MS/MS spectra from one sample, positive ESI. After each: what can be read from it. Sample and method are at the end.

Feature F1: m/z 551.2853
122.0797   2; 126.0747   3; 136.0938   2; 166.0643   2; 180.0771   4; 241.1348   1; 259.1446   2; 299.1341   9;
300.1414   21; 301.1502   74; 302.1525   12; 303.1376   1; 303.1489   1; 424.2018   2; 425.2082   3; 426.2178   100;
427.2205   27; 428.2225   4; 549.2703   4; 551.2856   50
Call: Candidate ion formulas, none certain: C33H40N2NaO4+ 0.39. Elutes at 369 s.

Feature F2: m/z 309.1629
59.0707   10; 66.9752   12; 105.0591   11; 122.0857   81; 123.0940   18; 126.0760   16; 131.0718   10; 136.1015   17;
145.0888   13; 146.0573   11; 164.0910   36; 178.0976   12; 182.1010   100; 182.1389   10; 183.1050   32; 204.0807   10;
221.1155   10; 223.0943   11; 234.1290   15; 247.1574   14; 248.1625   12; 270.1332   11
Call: Precursor loses C2H5NO2 to 234.1290. Elutes at 372 s.

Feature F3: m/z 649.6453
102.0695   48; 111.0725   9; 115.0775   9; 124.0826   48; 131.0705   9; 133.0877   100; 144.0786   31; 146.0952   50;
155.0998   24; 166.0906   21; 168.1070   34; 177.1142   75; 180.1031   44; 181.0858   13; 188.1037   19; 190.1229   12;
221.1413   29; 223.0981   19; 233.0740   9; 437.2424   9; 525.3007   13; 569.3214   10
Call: Not annotated. Elutes at 375 s.

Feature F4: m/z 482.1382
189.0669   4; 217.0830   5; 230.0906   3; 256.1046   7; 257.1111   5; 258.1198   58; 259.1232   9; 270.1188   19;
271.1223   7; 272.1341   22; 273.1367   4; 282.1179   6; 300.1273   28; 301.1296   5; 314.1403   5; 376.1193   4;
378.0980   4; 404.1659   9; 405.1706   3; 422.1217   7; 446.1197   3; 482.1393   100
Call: Candidate ion formulas, none certain: C20H24N3O11+ 0.31. Elutes at 406 s.

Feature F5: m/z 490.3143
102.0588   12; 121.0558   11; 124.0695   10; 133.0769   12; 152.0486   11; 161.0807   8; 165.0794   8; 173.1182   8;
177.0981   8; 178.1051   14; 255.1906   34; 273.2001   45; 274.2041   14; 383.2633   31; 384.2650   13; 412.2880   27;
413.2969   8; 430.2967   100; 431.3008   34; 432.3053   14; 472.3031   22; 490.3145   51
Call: Precursor loses H2O to 472.3031, C2H4O2 to 430.2967. Elutes at 406 s.

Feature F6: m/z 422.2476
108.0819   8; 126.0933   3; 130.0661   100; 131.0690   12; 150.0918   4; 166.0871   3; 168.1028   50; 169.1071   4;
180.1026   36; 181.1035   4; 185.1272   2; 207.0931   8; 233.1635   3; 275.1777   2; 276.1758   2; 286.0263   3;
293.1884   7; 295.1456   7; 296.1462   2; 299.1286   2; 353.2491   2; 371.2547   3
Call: Main product ions: 207.0931 C14H11N2+, 180.1026 C10H14NO2+, 168.1028 C9H14NO2+, 150.0918 C9H12NO+, 130.0661 C9H8N+, 108.0819 C7H10N+. C25H32N3O3+; most likely C25H31N3O3 as [M+H]+. No structure assigned. (p = 0.88). Elutes at 424 s.

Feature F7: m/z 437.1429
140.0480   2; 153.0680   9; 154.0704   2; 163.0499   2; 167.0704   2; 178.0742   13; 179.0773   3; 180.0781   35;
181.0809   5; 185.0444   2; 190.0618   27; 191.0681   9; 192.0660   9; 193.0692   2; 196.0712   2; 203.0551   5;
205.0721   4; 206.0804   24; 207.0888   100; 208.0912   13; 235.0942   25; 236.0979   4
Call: Fragments: 206.0804 C6H13ClN5O+, 203.0551 C9H7N4O2+. Best structure, with high confidence: Losartan carboxylic acid, CCCCc1nc(Cl)c(C(=O)O)n1Cc1ccc(-c2ccccc2-c2nn[nH]n2)cc1 (C22H21ClN6O2, [M+H]+). Elutes at 425 s.

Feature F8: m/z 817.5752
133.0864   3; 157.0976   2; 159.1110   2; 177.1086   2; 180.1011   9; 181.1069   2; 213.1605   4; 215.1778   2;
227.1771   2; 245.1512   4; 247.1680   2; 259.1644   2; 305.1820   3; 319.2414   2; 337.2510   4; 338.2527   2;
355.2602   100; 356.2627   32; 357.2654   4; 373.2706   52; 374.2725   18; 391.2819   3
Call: Composition C48H81O10+; not identified further. This scan alone may not settle the call. (p = 0.98). Elutes at 430 s.
Ranked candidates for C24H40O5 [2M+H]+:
0.30 cholic acid, CC(CCC(=O)O)C1CCC2C3C(O)CC4CC(O)CCC4(C)C3CC(O)C12C
0.70 none of these

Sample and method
Source: Homo sapiens
MS platform: maXis
Study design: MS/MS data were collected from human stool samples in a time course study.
Material: stool
Method: maXis instrument, MS/MS
Project: Human Stool Study from Human Stool
